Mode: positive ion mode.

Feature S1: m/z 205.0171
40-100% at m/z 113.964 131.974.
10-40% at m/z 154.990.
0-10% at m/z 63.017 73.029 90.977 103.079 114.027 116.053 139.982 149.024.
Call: Reads as inorganic or metal-containing ion. Estimated probability 0.80. tR 6.0 min.

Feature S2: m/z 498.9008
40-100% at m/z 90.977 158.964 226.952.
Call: Reads as salt cluster ion (C7H3O10F6Na6+). Estimated probability 0.96. tR 6.0 min.

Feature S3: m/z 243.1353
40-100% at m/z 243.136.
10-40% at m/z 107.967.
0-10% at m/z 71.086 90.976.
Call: Ion formula C14H20NaO2+; adduct and structure open. This ion alone may not settle the call. tR 6.0 min.

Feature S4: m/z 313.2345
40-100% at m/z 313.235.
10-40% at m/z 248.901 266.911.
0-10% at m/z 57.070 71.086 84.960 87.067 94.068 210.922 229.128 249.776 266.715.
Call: Ion formula C16H34NaO4+; adduct and structure open. This ion alone may not settle the call. tR 6.2 min.

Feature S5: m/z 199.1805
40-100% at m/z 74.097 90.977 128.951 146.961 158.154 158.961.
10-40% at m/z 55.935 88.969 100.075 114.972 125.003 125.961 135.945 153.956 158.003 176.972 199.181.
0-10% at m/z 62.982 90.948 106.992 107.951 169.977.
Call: Ion formula probably C11H23N2O+. Some main peaks are unassigned, so the spectrum may be mixed. tR 6.2 min.

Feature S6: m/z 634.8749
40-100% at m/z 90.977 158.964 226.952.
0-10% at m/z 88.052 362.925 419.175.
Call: Reads as inorganic or metal-containing ion. Estimated probability 0.80. tR 6.5 min.

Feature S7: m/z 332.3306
40-100% at m/z 91.054 [C7H7+] 332.331 [precursor].
10-40% at m/z 58.066 [C3H8N+] 149.060 240.269 [C16H34N+ (loss of C7H8)].
0-10% at m/z 105.033 128.953 145.133.
Call: Ion formula C23H42N+; adduct and structure open. This scan alone may not settle the call. Estimated probability 0.98. tR 6.7 min.

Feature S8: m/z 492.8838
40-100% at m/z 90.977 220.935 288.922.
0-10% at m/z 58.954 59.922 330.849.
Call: Reads as inorganic or metal-containing ion. Estimated probability 0.80. tR 6.7 min.

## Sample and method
MS platform: Q Exactive
Method: C18 RP UHPLC positive, Q Exactive
Run type: blank
Project: Neurogerm Core buffer-stored samples.
